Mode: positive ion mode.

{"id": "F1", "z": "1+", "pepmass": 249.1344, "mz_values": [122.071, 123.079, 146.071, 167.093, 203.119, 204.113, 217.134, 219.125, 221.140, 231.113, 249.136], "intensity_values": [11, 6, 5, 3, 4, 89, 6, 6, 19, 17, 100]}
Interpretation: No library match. Candidate ion formulas, none certain: C12H17N4O2+ (74% of fragment height). If C12H17N4O2+: peaks explained: 219.125 C11H15N4O+, 204.113 C11H14N3O+, 146.071 C8H8N3+, 122.071 C6H8N3+. Losses from the precursor: CO to 221.140, CH3NO to 204.113. RT 54 s.

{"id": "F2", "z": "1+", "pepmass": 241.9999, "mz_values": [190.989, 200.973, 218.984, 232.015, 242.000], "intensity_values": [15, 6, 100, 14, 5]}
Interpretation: Reads as inorganic or metal-containing ion. Estimated probability 0.80. RT 39 s.

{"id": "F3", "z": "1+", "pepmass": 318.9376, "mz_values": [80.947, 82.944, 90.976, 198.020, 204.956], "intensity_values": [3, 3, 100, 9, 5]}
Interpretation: Reads as inorganic or metal-containing ion. A better scan would help confirm this. Estimated probability 0.78. RT 45 s.

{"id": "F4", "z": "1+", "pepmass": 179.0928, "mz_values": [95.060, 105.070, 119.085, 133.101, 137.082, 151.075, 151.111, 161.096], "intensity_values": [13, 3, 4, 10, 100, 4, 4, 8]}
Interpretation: Best ion formula, uncertain: C8H11N4O+. Estimated probability 0.82. RT 25 s.
Fragment ions: m/z 137.082 C6H9N4+ loss of C2H2O; m/z 95.060 C5H7N2+ loss of C3H4N2O

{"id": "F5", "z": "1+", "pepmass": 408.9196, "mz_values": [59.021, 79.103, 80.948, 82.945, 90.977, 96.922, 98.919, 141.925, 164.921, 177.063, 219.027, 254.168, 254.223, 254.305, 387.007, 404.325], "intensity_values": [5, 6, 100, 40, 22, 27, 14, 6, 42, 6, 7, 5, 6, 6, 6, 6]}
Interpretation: Reads as inorganic or metal-containing ion. Estimated probability 0.80. RT 45 s.

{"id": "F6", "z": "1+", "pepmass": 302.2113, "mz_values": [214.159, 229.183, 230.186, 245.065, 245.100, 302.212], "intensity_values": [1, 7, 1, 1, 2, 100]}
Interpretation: Best ion formula, uncertain: C19H28NO2+. Estimated probability 0.85. RT 50 s.
Possible structures for C19H28NO2 [M]+ (probability): 0.14 CCOC(=O)C12CCC[N+](CCc3ccccc3)(CCC1)C2; 0.86 something else
Fragment ions: m/z 302.212 precursor; m/z 229.183 C16H23N+•; m/z 214.159 C15H20N+ loss of C4H8O2

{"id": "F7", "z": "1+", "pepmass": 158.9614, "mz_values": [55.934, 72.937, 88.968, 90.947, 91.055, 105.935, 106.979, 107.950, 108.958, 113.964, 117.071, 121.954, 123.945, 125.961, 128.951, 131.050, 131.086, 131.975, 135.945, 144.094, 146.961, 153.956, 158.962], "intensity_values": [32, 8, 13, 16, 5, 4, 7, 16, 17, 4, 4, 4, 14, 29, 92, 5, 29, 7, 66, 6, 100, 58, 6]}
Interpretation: Reads as inorganic or metal-containing ion. Estimated probability 0.80. RT 35 s.

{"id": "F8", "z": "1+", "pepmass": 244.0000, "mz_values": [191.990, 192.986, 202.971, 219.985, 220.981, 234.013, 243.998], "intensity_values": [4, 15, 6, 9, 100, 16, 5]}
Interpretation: Reads as inorganic or metal-containing ion. Estimated probability 0.80. RT 41 s.

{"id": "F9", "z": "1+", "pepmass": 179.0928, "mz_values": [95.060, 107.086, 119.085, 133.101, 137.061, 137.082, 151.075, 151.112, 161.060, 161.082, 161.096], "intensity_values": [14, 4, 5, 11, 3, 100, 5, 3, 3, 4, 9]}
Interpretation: Best ion formula, uncertain: C8H11N4O+. Estimated probability 0.82. RT 4 s.
Fragment ions: m/z 161.082 C8H9N4+ loss of H2O; m/z 137.082 C6H9N4+ loss of C2H2O; m/z 95.060 C5H7N2+ loss of C3H4N2O

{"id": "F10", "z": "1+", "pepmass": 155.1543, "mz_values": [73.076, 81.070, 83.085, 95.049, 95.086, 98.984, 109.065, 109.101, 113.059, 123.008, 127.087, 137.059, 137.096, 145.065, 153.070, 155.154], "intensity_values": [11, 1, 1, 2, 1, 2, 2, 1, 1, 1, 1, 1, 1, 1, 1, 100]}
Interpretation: Likely formula C9H18N2 ([M+H]+, ion C9H19N2+). Estimated probability 0.74. RT 61 s.
Possible structures for C9H18N2 [M+H]+ (probability): 0.07 N'-cyclohexyl-N,N-dimethylmethanimidamide, CN(C)C=NC1CCCCC1; 0.03 N'-cyclohexylpropanimidamide, CCC(N)=NC1CCCCC1; 0.90 something else
Fragment ions: m/z 155.154 precursor; m/z 109.101 C8H13+ loss of CH6N2; m/z 95.086 C7H11+ loss of C2H8N2; m/z 83.085 C6H11+ loss of C3H8N2; m/z 81.070 C6H9+ loss of C3H10N2; m/z 73.076 C3H9N2+ loss of C6H10

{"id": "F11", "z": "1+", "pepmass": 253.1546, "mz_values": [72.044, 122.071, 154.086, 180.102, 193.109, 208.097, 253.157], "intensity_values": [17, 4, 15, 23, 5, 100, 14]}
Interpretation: Likely formula C13H20N2O3 ([M+H]+, ion C13H21N2O3+). Estimated probability 0.76. RT 53 s.
Possible structures for C13H20N2O3 [M+H]+ (probability): 0.06 COc1ccc(OC(=O)N(C)C)c(CN(C)C)c1; 0.04 COc1ccc(CN(C)C)c(OC(=O)N(C)C)c1; 0.90 something else
Fragment ions: m/z 253.157 precursor; m/z 208.097 C11H14NO3+ loss of C2H7N; m/z 180.102 C10H14NO2+ loss of C3H7NO; m/z 154.086 C8H12NO2+ loss of C5H9NO; m/z 72.044 C3H6NO+

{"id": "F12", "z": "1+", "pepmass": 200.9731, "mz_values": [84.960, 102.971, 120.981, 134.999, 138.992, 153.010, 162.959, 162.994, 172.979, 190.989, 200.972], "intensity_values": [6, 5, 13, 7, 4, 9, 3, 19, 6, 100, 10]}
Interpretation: Reads as calcium adduct ion (CaC8H3NO3+). Estimated probability 0.93. RT 42 s.

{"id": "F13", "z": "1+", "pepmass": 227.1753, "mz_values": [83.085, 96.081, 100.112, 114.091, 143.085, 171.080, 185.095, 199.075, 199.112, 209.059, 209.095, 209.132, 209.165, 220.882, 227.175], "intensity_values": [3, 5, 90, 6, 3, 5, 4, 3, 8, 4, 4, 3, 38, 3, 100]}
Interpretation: Likely formula C12H22N2O2 ([M+H]+, ion C12H23N2O2+). A better scan would help confirm this. Estimated probability 0.78. RT 37 s.
Fragment ions: m/z 227.175 precursor; m/z 209.165 C12H21N2O+ loss of H2O; m/z 114.091 C6H12NO+; m/z 100.112 C6H14N+; m/z 96.081 C6H10N+

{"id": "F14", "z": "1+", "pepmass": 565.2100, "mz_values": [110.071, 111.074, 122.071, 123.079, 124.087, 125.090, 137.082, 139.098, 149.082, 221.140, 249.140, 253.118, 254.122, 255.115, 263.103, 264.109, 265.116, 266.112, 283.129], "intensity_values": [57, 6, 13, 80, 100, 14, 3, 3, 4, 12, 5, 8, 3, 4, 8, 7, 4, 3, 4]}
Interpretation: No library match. No formula scored well. Fragments with one fitting formula: 124.087 C6H10N3+, 122.071 C6H8N3+, 110.071 C5H8N3+. RT 65 s.

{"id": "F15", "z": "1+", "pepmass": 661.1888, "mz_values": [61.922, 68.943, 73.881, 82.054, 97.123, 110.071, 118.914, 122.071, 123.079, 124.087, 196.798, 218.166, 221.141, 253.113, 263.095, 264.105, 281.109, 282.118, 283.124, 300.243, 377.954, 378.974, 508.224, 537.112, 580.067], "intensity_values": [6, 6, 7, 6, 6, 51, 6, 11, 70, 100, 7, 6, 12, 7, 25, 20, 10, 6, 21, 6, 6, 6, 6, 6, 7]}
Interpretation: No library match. No formula scored well. Fragments with one fitting formula: 124.087 C6H10N3+, 122.071 C6H8N3+, 110.071 C5H8N3+. RT 66 s.

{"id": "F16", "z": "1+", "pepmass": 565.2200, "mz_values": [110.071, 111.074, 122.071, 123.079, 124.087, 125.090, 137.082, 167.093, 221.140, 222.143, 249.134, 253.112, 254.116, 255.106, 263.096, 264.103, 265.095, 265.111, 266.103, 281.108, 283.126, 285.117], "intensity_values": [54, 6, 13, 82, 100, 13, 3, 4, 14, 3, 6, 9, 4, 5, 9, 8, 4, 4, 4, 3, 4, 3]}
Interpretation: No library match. No formula scored well. Fragments with one fitting formula: 124.087 C6H10N3+, 122.071 C6H8N3+, 110.071 C5H8N3+. RT 65 s.

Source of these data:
Source given for the study: environmental samples
Instrument: Q Exactive
Preparation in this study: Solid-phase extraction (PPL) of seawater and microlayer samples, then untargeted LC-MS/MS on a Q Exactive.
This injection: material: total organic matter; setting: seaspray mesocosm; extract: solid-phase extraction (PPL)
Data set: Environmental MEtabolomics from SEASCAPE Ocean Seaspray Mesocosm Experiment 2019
